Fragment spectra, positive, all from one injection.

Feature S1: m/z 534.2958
104.108(36); 221.161(8); 238.177(14); 256.300(6); 397.044(8); 475.221(164) = C21H41KO7P+ loss of C3H9N; 475.265(13); 481.357(6); 493.143(12); 517.389(9); 532.621(14); 534.294(999) = precursor
ID: Likely formula C24H50NO7P ([M+K]+, ion C24H50KNO7P+). This scan alone may not settle the call. (p = 0.78). RT = 101 s

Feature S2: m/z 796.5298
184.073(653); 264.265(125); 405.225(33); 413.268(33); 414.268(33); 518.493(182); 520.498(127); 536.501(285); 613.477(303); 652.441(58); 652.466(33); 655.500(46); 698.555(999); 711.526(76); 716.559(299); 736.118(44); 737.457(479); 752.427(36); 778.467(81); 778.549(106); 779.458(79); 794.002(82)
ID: Losses from the precursor: C3H9N to 737.457, H3PO4 to 698.555. RT = 294 s

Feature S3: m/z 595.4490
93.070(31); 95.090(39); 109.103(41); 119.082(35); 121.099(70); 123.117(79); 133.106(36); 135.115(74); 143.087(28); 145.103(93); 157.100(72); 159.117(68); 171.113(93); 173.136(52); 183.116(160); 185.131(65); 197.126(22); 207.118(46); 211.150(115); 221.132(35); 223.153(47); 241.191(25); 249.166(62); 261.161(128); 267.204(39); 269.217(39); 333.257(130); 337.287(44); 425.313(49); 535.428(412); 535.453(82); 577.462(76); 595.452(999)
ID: Losses from the precursor: C2H4O2 to 535.428. Small ions: 159.117 C12H15+, 123.117 C9H15+, 93.070 C7H9+. RT = 578 s

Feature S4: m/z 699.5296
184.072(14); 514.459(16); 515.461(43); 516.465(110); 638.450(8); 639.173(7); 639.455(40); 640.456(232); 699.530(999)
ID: Tentatively the lipid SM 32:1;O2 (C37H75N2O6P, [M+Na]+). What was isolated is the M+2 isotope of that ion. (p = 0.54). RT = 306 s

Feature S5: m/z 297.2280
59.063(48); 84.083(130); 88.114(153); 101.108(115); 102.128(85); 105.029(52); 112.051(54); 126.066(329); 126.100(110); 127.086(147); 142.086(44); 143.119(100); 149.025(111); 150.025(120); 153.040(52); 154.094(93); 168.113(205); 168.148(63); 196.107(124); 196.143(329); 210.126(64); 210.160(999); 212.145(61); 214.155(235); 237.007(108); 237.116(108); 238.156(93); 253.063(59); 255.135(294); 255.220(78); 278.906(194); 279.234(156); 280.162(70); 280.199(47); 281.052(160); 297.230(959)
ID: Formula candidates: C15H29N4O2+ (55% of fragment height). Top candidate: [M+H]+ of C15H28N4O2. Assuming C15H29N4O2+: peaks explained: 238.156 C12H20N3O2+, 214.155 C10H20N3O2+, 210.160 C11H20N3O+, 196.143 C10H18N3O+, 196.107 C9H14N3O2+, 168.113 C8H14N3O+, 143.119 C7H15N2O+, 142.086 C7H12NO2+, 127.086 C6H11N2O+, 126.066 C5H8N3O+, 112.051 C4H6N3O+, 102.128 C6H16N+, 101.108 C5H13N2+. RT = 715 s

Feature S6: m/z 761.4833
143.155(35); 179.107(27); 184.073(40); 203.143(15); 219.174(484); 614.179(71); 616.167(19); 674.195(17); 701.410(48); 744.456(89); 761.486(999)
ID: Losses from the precursor: NH3 to 744.456. Small ions: 143.155 C8H19N2+. RT = 248 s

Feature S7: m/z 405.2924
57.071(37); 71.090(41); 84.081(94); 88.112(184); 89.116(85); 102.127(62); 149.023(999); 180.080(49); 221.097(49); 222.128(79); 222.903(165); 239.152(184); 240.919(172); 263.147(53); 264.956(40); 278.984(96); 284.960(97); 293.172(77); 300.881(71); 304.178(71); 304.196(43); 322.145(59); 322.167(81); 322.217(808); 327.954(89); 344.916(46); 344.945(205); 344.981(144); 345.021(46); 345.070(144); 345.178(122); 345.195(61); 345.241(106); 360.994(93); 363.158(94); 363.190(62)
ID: Small ions: 102.127 C6H16N+, 88.112 C5H14N+, 84.081 C5H10N+. RT = 864 s

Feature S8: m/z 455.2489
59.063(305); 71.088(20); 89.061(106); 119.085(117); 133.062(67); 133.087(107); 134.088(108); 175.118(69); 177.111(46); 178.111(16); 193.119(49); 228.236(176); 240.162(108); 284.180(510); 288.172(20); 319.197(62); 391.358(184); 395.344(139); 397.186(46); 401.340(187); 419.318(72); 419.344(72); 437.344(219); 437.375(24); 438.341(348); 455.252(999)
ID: Small ions: 119.085 C9H11+, 89.061 C4H9O2+. RT = 80 s

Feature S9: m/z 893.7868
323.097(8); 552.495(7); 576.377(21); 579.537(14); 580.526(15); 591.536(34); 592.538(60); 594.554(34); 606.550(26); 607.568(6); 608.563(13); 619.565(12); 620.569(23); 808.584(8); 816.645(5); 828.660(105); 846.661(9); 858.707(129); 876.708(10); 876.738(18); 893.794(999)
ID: Best ion formula, uncertain: C57H106NaO5+. Another ion of the same compound would help confirm this. RT = 662 s

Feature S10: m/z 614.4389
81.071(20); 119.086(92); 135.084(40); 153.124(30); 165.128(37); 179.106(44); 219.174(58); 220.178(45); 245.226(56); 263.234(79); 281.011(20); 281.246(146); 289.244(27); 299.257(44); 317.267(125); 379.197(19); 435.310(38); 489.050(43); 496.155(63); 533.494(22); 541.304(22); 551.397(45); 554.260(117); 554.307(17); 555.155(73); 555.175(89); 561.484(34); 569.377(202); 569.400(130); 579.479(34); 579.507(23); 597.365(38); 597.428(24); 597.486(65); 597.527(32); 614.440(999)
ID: Small ions: 165.128 C11H17O+, 119.086 C9H11+. RT = 201 s

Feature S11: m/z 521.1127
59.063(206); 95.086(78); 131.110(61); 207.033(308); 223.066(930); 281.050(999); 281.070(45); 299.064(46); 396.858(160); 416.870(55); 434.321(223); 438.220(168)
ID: Reads as siloxane background ion. (p = 0.95). RT = 263 s

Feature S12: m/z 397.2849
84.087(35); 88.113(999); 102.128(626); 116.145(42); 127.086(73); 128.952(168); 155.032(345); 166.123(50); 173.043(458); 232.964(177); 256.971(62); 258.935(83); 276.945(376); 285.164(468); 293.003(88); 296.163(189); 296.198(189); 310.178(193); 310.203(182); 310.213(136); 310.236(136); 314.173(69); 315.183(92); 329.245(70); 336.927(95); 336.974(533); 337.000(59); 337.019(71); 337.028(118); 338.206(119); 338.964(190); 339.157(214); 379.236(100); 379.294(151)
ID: Small ions: 102.128 C6H16N+, 88.113 C5H14N+. RT = 784 s

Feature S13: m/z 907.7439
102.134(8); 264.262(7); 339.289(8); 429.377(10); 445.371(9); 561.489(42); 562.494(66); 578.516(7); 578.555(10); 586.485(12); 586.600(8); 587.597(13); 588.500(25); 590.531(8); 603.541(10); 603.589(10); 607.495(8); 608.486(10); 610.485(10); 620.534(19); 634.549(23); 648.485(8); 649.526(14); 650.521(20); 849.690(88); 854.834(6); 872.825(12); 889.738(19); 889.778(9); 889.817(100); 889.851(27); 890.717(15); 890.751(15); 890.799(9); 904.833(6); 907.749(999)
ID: Losses from the precursor: NH3 to 890.717, H2O to 889.738. RT = 599 s

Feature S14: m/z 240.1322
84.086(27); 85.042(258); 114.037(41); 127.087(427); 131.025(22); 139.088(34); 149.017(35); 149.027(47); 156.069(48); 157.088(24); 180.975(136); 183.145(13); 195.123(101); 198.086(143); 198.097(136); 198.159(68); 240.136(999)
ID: Losses from the precursor: C3H6 to 198.086. Small ions: 127.087 C6H11N2O+. RT = 570 s

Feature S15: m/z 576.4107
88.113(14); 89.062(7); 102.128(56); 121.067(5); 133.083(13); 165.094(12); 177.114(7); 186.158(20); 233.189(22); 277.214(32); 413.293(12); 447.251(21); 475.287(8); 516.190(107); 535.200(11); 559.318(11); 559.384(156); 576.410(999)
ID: Losses from the precursor: NH3 to 559.384. Small ions: 102.128 C6H16N+, 88.113 C5H14N+. RT = 766 s

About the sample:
Run type: pooled QC
Method: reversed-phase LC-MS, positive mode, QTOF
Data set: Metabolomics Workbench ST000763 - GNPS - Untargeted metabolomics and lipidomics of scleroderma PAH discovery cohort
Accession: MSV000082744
